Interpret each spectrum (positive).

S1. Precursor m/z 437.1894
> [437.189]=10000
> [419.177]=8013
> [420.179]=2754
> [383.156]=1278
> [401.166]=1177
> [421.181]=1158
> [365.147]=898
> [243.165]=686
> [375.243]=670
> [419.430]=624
Precursor loses H2O to 419.177, 2 H2O to 401.166, 3 H2O to 383.156. It comes off at 6.1 min.

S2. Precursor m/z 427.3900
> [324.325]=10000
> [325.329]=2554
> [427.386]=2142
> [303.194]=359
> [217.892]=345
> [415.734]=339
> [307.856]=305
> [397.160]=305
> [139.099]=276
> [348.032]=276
Tentatively carboxymethyl-dimethyl-[3-(octadecanoylamino)propyl]azanium, CCCCCCCCCCCCCCCCCC(=O)NCCC[N+](C)(C)CC(=O)[O-] or a related isomer (C25H50N2O3, [M+H]+). A better scan would help confirm this. (p = 0.55). It comes off at 6.5 min.
Chance of each structure for C25H50N2O3 [M+H]+: carboxymethyl-dimethyl-[3-(octadecanoylamino)propyl]azanium, CCCCCCCCCCCCCCCCCC(=O)NCCC[N+](C)(C)CC(=O)[O-] 55%; CC(C)CCCCCCCCCCCCCCC(=O)NCCC[N+](C)(C)CC(=O)[O-] 4%; not listed 41%
Peak assignments: 324.325 = C21H42NO+; 427.386 = precursor

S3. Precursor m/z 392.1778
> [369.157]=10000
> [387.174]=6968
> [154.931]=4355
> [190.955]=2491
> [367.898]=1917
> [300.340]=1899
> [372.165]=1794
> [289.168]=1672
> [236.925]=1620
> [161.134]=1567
No confident match or formula. It comes off at 6.2 min.

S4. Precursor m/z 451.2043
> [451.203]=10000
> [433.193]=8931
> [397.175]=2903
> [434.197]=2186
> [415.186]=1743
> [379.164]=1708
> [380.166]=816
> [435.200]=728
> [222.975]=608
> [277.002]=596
Precursor loses H2O to 433.193, 2 H2O to 415.186, 3 H2O to 397.175. It comes off at 6.5 min.

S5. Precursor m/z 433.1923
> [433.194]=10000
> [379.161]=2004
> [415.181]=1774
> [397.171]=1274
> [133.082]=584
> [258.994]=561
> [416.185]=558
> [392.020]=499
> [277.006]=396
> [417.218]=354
Precursor loses H2O to 415.181, 2 H2O to 397.171, 3 H2O to 379.161. It comes off at 6.5 min.

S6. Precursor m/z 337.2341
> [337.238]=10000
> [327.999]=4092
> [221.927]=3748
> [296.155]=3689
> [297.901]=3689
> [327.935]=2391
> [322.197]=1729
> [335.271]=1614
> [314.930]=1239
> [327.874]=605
Ion formula probably C20H33O4+. A better scan would help confirm this. It comes off at 6.4 min.

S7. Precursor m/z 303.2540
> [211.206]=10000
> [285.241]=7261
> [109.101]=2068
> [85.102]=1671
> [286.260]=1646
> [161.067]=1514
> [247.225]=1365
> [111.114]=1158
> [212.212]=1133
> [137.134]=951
A weak lead: MG 14:0, C17H34O4, [M+H]+. (p = 0.57). It comes off at 6.4 min.
Peak assignments: 85.102 = C6H13+; 109.101 = C8H13+; 137.134 = C10H17+; 211.206 = C14H27O+; 247.225 = C14H31O3+; 285.241 = C17H33O3+

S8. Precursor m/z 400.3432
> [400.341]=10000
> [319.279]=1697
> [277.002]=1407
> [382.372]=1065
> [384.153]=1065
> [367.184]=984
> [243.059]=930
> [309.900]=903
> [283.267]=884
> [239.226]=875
Ion formula probably C23H46NO4+. It comes off at 6.1 min.

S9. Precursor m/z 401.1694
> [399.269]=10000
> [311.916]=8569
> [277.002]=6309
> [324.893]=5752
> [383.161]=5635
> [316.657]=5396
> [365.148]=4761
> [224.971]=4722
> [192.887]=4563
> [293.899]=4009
Precursor loses H2O to 383.161, 2 H2O to 365.148. It comes off at 6.2 min.

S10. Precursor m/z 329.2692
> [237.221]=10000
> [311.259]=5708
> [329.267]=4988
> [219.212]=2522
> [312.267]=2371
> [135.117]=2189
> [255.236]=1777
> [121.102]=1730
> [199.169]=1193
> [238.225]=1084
Likely the lipid MG 16:1 (C19H36O4, [M+H]+). (p = 0.75). It comes off at 6.7 min.
Peak assignments: 121.102 = C9H13+; 135.117 = C10H15+; 199.169 = C12H23O2+; 219.212 = C16H27+; 237.221 = C16H29O+; 311.259 = C19H35O3+; 329.267 = precursor

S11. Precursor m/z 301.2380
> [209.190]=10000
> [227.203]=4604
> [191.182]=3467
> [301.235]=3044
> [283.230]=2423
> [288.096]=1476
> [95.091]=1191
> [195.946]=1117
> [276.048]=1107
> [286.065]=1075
A weak lead: MG 14:1, C17H32O4, [M+H]+. (p = 0.58). It comes off at 6.1 min.
Peak assignments: 191.182 = C14H23+; 209.190 = C14H25O+; 227.203 = C14H27O2+; 283.230 = C17H31O3+; 301.235 = precursor

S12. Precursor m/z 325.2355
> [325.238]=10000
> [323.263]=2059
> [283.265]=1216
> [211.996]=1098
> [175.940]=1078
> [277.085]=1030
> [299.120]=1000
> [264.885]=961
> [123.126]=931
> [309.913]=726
The ion is C17H34NaO4+. This ion alone may not settle the call. It comes off at 6.4 min.

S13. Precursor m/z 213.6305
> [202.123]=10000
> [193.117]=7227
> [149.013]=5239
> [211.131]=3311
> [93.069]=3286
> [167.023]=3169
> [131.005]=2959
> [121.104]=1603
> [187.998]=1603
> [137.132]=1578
No annotation. It comes off at 6.8 min.

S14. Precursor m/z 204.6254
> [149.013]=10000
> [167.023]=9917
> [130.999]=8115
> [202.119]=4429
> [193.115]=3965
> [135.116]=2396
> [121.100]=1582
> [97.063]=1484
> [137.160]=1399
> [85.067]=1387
Unknown. It comes off at 6.8 min.

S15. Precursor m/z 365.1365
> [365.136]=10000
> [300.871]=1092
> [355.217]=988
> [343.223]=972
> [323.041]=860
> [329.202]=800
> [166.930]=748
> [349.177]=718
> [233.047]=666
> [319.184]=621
Ion formula probably C20H22NaO5+. This ion alone may not settle the call. It comes off at 6.1 min.

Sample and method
Organism: Homo sapiens
MS platform: maXis
Study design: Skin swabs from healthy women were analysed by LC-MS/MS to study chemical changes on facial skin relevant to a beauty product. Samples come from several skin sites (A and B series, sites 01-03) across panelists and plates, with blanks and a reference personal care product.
Clinical group: healthy
Method: C18 reverse phase, ESI positive, maXis
Material: facial skin swab
Extract: ethanol-water 1:1
Dataset: Shiseido skin samples
Repository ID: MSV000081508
